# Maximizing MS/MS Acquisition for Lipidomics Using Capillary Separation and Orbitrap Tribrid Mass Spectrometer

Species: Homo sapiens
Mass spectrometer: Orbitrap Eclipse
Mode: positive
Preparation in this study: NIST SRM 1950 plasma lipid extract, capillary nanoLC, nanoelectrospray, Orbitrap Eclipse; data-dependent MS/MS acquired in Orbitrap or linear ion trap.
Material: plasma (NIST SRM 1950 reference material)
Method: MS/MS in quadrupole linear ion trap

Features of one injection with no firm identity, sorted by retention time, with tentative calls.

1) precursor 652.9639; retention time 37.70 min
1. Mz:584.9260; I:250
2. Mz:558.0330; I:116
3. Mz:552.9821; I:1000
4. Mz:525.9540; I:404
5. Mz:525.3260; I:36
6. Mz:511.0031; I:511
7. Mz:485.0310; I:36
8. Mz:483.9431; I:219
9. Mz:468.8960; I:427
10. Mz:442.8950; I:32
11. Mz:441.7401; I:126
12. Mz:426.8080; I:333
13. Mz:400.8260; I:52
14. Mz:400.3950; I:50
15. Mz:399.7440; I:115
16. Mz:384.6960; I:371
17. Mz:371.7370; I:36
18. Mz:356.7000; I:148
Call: Likely inorganic or metal-containing ion.

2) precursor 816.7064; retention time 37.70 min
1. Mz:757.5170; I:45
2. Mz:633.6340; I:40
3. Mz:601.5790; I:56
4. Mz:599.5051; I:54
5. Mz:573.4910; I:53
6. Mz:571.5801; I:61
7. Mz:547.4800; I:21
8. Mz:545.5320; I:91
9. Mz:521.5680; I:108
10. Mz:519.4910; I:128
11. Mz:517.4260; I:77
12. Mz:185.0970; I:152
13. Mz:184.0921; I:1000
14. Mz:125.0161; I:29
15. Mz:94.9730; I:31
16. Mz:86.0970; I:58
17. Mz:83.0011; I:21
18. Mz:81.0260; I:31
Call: Best ion formula, uncertain: C51H94NO6+. Some main peaks are unassigned, so the spectrum may be mixed.

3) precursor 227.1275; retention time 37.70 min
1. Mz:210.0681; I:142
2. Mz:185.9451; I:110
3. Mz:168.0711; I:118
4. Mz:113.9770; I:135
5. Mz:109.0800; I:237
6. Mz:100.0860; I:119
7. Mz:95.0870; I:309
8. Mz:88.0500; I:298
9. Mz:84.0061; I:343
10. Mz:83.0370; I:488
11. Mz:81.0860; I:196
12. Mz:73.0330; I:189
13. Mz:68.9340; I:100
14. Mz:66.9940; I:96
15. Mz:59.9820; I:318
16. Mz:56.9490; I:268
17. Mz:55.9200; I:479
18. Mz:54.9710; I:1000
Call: Ion formula C12H19O4+; adduct and structure open. This scan alone may not settle the call. Some main peaks are unassigned, so the spectrum may be mixed.

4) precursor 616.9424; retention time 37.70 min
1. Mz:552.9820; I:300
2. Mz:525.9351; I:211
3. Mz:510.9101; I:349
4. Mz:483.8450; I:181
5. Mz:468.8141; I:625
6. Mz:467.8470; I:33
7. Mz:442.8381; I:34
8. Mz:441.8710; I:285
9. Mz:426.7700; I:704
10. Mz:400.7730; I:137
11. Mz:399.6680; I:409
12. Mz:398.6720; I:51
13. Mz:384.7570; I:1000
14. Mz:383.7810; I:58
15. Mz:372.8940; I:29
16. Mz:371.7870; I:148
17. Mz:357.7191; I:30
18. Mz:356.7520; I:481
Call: Likely inorganic or metal-containing ion.

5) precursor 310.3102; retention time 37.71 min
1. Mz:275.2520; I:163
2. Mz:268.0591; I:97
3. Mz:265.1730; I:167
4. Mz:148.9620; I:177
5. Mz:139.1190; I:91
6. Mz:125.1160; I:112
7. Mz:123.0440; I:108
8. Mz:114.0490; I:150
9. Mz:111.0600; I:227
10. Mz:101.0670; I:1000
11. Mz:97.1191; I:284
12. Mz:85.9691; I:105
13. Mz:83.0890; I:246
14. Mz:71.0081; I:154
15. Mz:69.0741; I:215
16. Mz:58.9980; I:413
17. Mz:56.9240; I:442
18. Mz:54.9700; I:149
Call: Best ion formula, uncertain: C20H40NO+. This scan alone may not settle the call. Some main peaks are unassigned, so the spectrum may be mixed.

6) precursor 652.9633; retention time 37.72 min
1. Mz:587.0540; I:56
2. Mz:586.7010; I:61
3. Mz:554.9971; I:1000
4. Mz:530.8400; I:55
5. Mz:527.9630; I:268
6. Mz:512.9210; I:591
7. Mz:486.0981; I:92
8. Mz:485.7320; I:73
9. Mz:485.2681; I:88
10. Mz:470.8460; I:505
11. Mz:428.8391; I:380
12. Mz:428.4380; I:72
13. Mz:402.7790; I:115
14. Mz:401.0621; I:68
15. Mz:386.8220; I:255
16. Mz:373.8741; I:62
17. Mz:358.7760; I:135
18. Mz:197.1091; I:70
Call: Likely inorganic or metal-containing ion.

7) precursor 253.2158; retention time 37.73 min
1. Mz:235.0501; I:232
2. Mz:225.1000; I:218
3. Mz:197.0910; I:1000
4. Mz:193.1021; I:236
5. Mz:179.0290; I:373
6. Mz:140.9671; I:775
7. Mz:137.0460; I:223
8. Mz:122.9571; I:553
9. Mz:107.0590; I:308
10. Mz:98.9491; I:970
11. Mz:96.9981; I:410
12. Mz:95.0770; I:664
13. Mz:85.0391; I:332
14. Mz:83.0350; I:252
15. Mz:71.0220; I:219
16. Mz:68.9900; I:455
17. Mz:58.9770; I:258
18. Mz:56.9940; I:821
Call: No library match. Formula: undetermined.

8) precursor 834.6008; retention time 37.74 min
1. Mz:775.5580; I:58
2. Mz:651.5900; I:142; ion:C41H79O5+
3. Mz:314.3221; I:23
4. Mz:184.0231; I:1000; ion:C7H6NO5+
5. Mz:146.9620; I:43
6. Mz:86.1050; I:62
Call: Best ion formula, uncertain: C48H85NO8P+.

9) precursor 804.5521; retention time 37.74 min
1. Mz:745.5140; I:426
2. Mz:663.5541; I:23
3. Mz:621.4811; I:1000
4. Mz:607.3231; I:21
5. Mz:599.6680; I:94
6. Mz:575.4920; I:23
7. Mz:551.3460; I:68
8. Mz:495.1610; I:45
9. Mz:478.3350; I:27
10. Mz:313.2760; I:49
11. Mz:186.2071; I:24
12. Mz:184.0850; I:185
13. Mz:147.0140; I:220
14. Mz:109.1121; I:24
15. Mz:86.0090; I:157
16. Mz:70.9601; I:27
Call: Best ion formula, uncertain: C44H80NNaO8P+.

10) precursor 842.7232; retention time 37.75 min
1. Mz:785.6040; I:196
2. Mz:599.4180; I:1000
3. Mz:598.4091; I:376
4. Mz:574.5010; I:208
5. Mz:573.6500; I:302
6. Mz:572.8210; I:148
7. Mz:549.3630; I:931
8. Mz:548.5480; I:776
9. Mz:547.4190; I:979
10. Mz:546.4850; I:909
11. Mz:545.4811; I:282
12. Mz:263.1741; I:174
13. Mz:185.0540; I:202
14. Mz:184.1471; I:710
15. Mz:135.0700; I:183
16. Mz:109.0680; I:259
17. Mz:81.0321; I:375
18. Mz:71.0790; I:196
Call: Best ion formula, uncertain: C53H96NO6+.

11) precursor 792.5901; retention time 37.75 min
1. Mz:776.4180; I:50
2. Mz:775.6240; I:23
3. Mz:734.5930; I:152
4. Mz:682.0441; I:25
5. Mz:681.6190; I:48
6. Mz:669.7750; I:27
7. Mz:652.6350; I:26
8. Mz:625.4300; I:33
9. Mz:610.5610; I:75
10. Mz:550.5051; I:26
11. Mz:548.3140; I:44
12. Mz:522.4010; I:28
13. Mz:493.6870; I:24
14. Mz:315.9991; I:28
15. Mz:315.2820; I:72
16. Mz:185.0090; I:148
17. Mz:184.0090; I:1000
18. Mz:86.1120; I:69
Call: Best ion formula, uncertain: C46H83NO7P+.

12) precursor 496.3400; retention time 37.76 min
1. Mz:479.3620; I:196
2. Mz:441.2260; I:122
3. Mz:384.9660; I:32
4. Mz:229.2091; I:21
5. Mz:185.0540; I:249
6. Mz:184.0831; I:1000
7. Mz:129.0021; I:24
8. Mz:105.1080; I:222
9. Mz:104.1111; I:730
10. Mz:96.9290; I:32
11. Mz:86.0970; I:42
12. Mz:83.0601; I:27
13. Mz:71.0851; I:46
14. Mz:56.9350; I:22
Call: Best ion formula, uncertain: C24H51NO7P+. Some main peaks are unassigned, so the spectrum may be mixed.

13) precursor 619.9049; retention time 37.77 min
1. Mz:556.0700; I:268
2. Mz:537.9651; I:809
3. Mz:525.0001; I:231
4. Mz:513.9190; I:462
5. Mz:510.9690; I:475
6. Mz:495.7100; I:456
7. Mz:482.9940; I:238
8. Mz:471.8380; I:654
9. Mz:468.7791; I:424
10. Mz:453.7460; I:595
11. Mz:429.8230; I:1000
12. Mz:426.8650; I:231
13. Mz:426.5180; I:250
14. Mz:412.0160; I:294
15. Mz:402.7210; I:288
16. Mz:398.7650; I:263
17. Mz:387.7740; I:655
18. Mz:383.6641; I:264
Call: Likely inorganic or metal-containing ion.

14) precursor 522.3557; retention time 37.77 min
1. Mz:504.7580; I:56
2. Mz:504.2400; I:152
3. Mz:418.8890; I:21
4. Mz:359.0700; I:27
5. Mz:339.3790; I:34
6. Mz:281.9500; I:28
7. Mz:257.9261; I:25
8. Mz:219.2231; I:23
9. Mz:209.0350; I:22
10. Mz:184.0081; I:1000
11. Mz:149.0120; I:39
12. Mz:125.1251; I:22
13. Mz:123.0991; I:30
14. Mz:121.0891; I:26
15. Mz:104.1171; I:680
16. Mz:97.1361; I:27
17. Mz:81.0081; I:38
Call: Ion formula C26H53NO7P+; adduct and structure open. This scan alone may not settle the call.

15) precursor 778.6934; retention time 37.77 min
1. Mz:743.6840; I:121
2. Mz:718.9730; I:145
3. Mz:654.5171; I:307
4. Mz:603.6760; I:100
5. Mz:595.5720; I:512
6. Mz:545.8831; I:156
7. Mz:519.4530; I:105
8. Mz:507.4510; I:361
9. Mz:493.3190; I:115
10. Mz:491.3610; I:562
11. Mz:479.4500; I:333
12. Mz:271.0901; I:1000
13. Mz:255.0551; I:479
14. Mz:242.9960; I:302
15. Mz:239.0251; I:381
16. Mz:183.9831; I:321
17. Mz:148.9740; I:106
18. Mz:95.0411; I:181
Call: Best ion formula, uncertain: C48H92NO6+. This scan alone may not settle the call. Some main peaks are unassigned, so the spectrum may be mixed.

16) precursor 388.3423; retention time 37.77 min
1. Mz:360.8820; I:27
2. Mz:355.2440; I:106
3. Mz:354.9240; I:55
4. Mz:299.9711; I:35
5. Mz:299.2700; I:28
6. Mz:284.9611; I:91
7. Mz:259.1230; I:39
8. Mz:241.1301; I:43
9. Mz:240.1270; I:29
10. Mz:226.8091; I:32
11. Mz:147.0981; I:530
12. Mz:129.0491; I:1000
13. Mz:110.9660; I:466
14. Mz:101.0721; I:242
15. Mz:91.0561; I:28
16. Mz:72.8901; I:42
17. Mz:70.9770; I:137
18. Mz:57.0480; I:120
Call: Best ion formula, uncertain: C22H46NO4+. Some main peaks are unassigned, so the spectrum may be mixed.

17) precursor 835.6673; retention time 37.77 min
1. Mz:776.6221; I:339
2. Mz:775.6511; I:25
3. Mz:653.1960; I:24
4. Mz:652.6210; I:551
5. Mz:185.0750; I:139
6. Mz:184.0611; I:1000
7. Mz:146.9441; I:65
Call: Best ion formula, uncertain: C47H93N2NaO6P+. Another ion of the same compound would help confirm this.

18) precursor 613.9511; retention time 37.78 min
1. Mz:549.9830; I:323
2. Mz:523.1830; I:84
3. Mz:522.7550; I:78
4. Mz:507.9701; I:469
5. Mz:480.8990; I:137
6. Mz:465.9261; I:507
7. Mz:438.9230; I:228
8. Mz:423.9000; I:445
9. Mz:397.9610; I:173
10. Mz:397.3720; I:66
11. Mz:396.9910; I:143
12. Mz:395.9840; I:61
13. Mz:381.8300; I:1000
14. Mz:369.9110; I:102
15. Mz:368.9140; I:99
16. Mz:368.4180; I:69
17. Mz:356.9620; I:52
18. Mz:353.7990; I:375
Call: Likely inorganic or metal-containing ion.

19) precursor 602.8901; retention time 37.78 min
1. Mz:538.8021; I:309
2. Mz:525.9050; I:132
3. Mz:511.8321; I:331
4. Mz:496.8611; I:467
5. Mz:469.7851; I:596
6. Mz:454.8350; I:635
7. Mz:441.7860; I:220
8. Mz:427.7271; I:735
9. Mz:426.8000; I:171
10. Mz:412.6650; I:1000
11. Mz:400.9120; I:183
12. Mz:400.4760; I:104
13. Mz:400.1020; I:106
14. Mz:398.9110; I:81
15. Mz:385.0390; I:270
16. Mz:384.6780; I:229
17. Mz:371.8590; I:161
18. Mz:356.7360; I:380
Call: Likely inorganic or metal-containing ion.

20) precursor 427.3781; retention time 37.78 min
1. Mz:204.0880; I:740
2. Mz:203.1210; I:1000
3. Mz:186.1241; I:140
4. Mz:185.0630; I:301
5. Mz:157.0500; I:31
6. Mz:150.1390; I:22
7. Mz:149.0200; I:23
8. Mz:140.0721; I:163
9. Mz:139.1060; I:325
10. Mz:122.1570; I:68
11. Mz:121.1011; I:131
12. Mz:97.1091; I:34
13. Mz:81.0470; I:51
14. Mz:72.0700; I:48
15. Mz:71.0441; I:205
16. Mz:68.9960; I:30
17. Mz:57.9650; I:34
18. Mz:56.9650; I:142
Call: Ion formula C26H51O4+; adduct and structure open. This scan alone may not settle the call. Some main peaks are unassigned, so the spectrum may be mixed.

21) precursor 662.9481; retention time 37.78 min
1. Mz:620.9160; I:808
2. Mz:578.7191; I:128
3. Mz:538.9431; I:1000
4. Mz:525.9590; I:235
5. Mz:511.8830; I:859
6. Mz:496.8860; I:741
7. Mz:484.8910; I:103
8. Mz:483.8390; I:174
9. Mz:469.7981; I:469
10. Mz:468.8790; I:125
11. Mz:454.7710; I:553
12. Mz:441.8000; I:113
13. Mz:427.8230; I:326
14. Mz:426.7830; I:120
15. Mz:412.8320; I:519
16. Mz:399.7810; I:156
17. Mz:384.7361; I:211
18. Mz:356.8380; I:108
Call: Likely inorganic or metal-containing ion.

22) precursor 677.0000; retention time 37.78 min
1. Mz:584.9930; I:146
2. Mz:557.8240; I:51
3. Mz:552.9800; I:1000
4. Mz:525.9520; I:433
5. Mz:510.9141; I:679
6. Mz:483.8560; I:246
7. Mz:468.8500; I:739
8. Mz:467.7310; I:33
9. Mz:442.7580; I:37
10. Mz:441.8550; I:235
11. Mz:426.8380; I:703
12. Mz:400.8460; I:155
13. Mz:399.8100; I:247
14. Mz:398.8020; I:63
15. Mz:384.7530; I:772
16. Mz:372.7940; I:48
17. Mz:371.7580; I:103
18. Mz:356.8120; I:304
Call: Likely inorganic or metal-containing ion. This scan alone may not settle the call.

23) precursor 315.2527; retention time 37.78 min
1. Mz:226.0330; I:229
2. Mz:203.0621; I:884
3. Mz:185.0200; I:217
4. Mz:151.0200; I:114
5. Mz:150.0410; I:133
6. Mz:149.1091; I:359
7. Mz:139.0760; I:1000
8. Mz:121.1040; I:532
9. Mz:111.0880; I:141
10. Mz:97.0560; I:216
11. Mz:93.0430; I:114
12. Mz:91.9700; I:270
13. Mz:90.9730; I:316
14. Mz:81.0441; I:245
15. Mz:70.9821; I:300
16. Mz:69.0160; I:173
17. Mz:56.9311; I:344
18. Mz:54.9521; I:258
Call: Best ion formula, uncertain: C18H35O4+. Some main peaks are unassigned, so the spectrum may be mixed.

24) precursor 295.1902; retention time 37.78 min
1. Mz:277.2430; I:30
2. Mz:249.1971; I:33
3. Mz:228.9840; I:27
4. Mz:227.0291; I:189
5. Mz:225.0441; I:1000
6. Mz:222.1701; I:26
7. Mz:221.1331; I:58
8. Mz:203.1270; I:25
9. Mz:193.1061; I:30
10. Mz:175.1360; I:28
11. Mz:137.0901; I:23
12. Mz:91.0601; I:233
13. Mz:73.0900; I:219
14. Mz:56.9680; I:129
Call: Likely siloxane background ion. This scan alone may not settle the call.

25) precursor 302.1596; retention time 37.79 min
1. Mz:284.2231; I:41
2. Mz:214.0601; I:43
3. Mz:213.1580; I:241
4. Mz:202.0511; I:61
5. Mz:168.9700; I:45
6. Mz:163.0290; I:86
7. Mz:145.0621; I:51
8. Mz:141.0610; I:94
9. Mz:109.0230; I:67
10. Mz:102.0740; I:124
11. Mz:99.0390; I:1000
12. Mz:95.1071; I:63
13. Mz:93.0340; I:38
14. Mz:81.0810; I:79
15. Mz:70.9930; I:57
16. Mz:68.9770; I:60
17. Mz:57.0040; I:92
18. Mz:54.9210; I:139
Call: Ion formula C14H24NO6+; adduct and structure open. This scan alone may not settle the call. Some main peaks are unassigned, so the spectrum may be mixed.
